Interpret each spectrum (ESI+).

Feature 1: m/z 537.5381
**dominant (>33%)** 282.2799 [C18H36NO+]
**intermediate (8-33%)** 283.2848; 281.2953 [C18H37N2+]; 256.2631 [C16H34NO+]
**minor (<8%)** 537.5356 [C34H69N2O2+ precursor]; 441.2140; 363.1677; 311.2928; 300.3074; 299.3072
Tentatively N-[2-(hexadecanoylamino)ethyl]hexadecanamide, CCCCCCCCCCCCCCCC(=O)NCCNC(=O)CCCCCCCCCCCCCCC or a related isomer (C34H68N2O2, [M+H]+). Likely class: Fatty Acyls. (p = 0.67). Eluted at 560 s.
Candidates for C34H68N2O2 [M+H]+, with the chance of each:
- N-[2-(hexadecanoylamino)ethyl]hexadecanamide, CCCCCCCCCCCCCCCC(=O)NCCNC(=O)CCCCCCCCCCCCCCC (0.67)
- not listed (0.33)

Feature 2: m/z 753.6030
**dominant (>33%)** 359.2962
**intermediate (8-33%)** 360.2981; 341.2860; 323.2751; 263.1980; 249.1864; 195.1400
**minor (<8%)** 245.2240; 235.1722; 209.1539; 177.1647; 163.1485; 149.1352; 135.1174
Best ion formula, uncertain: C48H81O6+. This ion alone may not settle the call. Eluted at 437 s.

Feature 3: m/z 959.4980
**dominant (>33%)** 959.4980 [C49H76NaO17+ precursor]
**minor (<8%)** 957.4861; 957.0037; 956.4995; 488.2334; 485.1230 [C28H21O8+]; 271.0800; 170.0557; 169.0500 [C8H9O4+]; 127.0393 [C6H7O3+]; 109.0286 [C6H5O2+]; 97.0285 [C5H5O2+]
Likely formula C49H76O17 ([M+Na]+, ion C49H76NaO17+). This ion alone may not settle the call. (p = 0.82). Eluted at 418 s.

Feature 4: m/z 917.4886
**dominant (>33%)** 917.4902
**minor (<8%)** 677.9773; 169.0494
Best ion formula, uncertain: C47H74NaO16+. This scan alone may not settle the call. Eluted at 394 s.

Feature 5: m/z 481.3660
**dominant (>33%)** 481.3669 [C30H50NaO3+ precursor]; 423.3617 [C30H47O+ (loss of H3NaO2)]; 163.1483 [C12H19+]
**intermediate (8-33%)** 441.3749; 229.1973; 221.1923; 215.1803 [C16H23+]; 203.1806; 201.1655; 189.1640 [C14H21+]; 175.1489 [C13H19+]; 149.1334 [C11H17+]; 135.1167 [C10H15+]; 109.1018 [C8H13+]
Likely formula C30H50O3 ([M+Na]+, ion C30H50NaO3+). (p = 0.87). Eluted at 457 s.

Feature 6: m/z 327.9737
**dominant (>33%)** 327.9717 [C9H6Cl2F6NO+ precursor]; 291.9952 [C9H5ClF6NO+ (loss of HCl)]; 142.0054 [C6H5ClNO+]
**intermediate (8-33%)** 293.9940; 293.0027 [C9H6ClF6NO+•]; 266.9812; 264.9859 [C8H4ClF6O+ (loss of CH2ClN)]; 144.0034; 116.9902 [C5H3ClF+]
**minor (<8%)** 177.9793 [C7H2ClF3+•]; 150.9985; 114.9935 [C5H4ClO+]; 114.0131; 88.0749
Likely formula C9H5Cl2F6NO ([M+H]+, ion C9H6Cl2F6NO+). (p = 0.88). Eluted at 404 s.
Candidates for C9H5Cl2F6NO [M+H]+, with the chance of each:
- 2,5-dichloro-4-(1,1,2,3,3,3-hexafluoropropoxy)aniline, Nc1cc(Cl)c(OC(F)(F)C(F)C(F)(F)F)cc1Cl (0.48)
- Nc1c(Cl)cc(OC(F)(F)C(F)C(F)(F)F)cc1Cl (in silico) (0.03)
- not listed (0.49)

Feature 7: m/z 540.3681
**dominant (>33%)** 504.3466 [C33H46NO3+ (loss of 2 H2O)]; 339.2684 [C24H35O+]; 321.2586 [C24H33+]; 166.0862 [C9H12NO2+]; 120.0814 [C8H10N+ phenylalanine immonium]
**intermediate (8-33%)** 505.3511; 340.2725; 248.1313; 229.1600; 225.1642 [C17H21+]; 215.1789 [C16H23+]; 201.1626; 167.0891; 161.1328 [C12H17+]
[M+H]+ of C33H49NO5, probably Phe-DCA, CC(CCC(=O)NC(Cc1ccccc1)C(=O)O)C1CCC2C3CCC4CC(O)CCC4(C)C3CC(O)C12C. Likely class: Steroids and steroid derivatives. (p = 0.72). Eluted at 398 s.
Candidates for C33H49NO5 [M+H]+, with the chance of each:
- Phe-DCA, CC(CCC(=O)NC(Cc1ccccc1)C(=O)O)C1CCC2C3CCC4CC(O)CCC4(C)C3CC(O)C12C (0.72)
- Phenylalanine conjugated chenodeoxycholic acid, CC(CCC(=O)NC(Cc1ccccc1)C(=O)O)C1CCC2C3C(O)CC4CC(O)CCC4(C)C3CCC12C (0.04)
- not listed (0.24)

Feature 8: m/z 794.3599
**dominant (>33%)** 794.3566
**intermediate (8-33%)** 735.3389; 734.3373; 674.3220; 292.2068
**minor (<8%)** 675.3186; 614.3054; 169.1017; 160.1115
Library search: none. Formula: undetermined. Neutral losses: C2H4O2 to 734.3373. Small ions: 169.1017 C13H13+. Eluted at 393 s.

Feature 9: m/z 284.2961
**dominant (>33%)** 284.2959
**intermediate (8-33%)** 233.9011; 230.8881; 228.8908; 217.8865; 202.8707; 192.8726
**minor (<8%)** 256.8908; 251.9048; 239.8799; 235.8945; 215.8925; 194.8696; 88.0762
The ion is C18H38NO+. This scan alone may not settle the call. Eluted at 527 s.

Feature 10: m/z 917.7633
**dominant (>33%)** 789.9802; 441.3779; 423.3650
The ion is C60H101O6+. This scan alone may not settle the call. Some main peaks are unassigned, so the spectrum may be mixed. Eluted at 461 s.

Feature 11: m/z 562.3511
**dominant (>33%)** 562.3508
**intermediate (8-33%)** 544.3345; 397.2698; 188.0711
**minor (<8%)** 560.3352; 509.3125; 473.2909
The ion is C33H49NNaO5+. Eluted at 400 s.

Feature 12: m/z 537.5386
**dominant (>33%)** 309.1049; 282.2795 [C18H36NO+]
**intermediate (8-33%)** 499.2783; 365.1680; 318.7904; 299.3051 [C18H39N2O+]; 283.2837; 281.2953 [C18H37N2+]; 253.0435
**minor (<8%)** 422.2353; 421.2324; 366.1718; 363.7919; 310.1097
Likely N-[2-(hexadecanoylamino)ethyl]hexadecanamide, CCCCCCCCCCCCCCCC(=O)NCCNC(=O)CCCCCCCCCCCCCCC or a close isomer (C34H68N2O2, [M+H]+). (p = 0.73). Eluted at 599 s.
Candidates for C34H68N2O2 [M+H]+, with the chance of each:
- N-[2-(hexadecanoylamino)ethyl]hexadecanamide, CCCCCCCCCCCCCCCC(=O)NCCNC(=O)CCCCCCCCCCCCCCC (0.73)
- not listed (0.27)

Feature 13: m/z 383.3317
**dominant (>33%)** 175.1485 [C13H19+]; 163.1490 [C12H19+]; 107.0857 [C8H11+]
**intermediate (8-33%)** 365.3270; 229.1938; 215.1801 [C16H23+]; 203.1794 [C15H23+]; 189.1622; 177.1633 [C13H21+]; 161.1321 [C12H17+]; 149.1336; 135.1169 [C10H15+]; 133.1002; 105.0713
Likely formula C27H42O ([M+H]+, ion C27H43O+). (p = 0.70). Eluted at 457 s.

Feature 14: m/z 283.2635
**dominant (>33%)** 163.1477; 149.1322 [C11H17+]; 135.1171 [C10H15+]; 121.1016 [C9H13+]; 111.0805 [C7H11O+]; 109.1011 [C8H13+]; 107.0858 [C8H11+]; 97.1012 [C7H13+]; 97.0649 [C6H9O+]; 95.0862 [C7H11+]; 93.0709; 83.0852 [C6H11+]; 81.0698 [C6H9+]; 69.0706 [C5H9+]
Likely formula C18H34O2 ([M+H]+, ion C18H35O2+). Likely class: Fatty Acyls. (p = 0.86). Eluted at 448 s.

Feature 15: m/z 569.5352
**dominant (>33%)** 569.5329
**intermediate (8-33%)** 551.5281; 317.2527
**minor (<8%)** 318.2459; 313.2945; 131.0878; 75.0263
Reads as inorganic or metal-containing ion. This scan alone may not settle the call. (p = 0.70). Eluted at 519 s.

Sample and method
Source: Acinonyx jubatus
Instrument: maXis
Study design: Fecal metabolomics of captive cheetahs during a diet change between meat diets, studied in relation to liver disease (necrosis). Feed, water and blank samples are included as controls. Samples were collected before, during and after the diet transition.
This injection: treatment: original diet (Special Beef); method: C18 positive ESI maXis; health: healthy; material: feces
Dataset: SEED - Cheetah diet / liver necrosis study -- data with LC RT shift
